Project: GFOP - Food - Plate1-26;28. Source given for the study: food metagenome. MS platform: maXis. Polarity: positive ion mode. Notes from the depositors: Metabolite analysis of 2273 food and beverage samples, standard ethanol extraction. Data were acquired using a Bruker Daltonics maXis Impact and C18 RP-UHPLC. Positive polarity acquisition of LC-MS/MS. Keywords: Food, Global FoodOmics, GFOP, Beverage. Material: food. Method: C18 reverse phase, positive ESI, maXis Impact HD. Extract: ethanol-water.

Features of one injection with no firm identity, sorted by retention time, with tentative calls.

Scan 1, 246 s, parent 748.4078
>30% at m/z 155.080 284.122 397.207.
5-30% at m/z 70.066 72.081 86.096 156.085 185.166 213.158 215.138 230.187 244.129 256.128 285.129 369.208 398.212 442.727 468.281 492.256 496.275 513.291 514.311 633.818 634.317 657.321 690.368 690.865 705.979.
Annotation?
By mass alone: 86.096 C5H12N+, 72.081 C4H10N+. Commonly read as 86.096 (leucine or isoleucine immonium), though other structures fit. Formula: undetermined. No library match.

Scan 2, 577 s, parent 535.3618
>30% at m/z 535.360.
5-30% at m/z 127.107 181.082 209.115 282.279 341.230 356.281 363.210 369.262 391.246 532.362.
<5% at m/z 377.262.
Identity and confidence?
Fragments: 391.246 C21H36NaO5+, 377.262 C21H38NaO4+, 181.082 C8H14NaO3+. Best ion formula, uncertain: C29H52NaO7+.

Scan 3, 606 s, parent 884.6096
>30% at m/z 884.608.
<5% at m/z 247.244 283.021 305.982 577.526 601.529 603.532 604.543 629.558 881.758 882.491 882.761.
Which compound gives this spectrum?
Tentatively the lipid Hex2Cer 34:1;O2 (C46H87NO13, [M+Na]+). This ion alone may not settle the call.

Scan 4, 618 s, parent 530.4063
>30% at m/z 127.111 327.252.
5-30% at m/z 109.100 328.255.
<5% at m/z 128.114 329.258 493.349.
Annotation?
Likely formula C29H52O7 ([M+NH4]+, ion C29H56NO7+).

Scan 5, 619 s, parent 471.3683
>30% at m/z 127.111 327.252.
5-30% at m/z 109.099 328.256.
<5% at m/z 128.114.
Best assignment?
Best ion formula, uncertain: C27H51O6+.

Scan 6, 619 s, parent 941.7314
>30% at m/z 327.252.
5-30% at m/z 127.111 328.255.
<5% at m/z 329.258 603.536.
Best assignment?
Fragments: 327.252 C19H35O4+, 127.111 C8H15O+. Best ion formula, uncertain: C53H102N2O9P+.
Structure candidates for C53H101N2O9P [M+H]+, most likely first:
- CCCCCCCCC=CCCCCCCCC(=O)OCC(COP(=O)(O)OCCNC(=O)CCCCCCCCCCCN)OC(=O)CCCCCCCC=CCCCCCCCC: 0.30
- none of these: 0.70

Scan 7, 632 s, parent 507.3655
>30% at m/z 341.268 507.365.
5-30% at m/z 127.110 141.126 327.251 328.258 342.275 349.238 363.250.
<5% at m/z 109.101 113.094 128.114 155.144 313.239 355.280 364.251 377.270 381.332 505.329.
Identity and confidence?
Main product ions: 381.332 C22H46NaO3+, 363.250 C20H36NaO4+, 355.280 C19H40NaO4+, 341.268 C20H37O4+, 141.126 C9H17O+, 109.101 C8H13+. Best ion formula, uncertain: C28H52NaO6+.

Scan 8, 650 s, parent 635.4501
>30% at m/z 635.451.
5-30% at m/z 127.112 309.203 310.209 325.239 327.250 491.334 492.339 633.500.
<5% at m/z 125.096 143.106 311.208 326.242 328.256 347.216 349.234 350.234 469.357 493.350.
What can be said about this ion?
Best ion formula, uncertain: C35H64NaO8+.

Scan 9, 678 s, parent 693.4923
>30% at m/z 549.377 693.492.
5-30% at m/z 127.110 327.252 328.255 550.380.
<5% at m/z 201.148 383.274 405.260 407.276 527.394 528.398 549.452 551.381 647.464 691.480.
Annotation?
Main product ions: 549.377 C30H54NaO7+, 327.252 C19H35O4+, 127.110 C8H15O+. Tentatively CCCCCCCC(=O)OCC(COCC(COC(=O)CCCCCCC)OC(=O)CCCCCCC)OC(=O)CCCCCCC (C38H70O9, [M+Na]+).
Structure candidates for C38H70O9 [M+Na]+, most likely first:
- CCCCCCCC(=O)OCC(COCC(COC(=O)CCCCCCC)OC(=O)CCCCCCC)OC(=O)CCCCCCC: 0.61
- CCCCCCCC(=O)OCC(O)CC(CCCCCC)C(=O)OC(COC(=O)CCCCCCC)COC(=O)CCCCCCC: 0.06
- none of these: 0.33

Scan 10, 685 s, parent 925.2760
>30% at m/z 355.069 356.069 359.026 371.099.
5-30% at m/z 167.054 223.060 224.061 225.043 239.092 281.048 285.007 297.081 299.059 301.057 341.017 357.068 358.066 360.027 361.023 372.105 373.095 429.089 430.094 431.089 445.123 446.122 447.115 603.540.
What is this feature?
Likely siloxane background ion.

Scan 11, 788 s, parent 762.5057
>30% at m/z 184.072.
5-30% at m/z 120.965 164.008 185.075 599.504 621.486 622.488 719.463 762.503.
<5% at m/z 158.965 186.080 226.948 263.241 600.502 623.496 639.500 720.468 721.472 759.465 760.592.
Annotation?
Losses from the precursor: C2H8NO4P to 621.486. Best ion formula, uncertain: C41H74NNaO8P+. Likely class: Glycerophospholipids. A better scan would help confirm this.
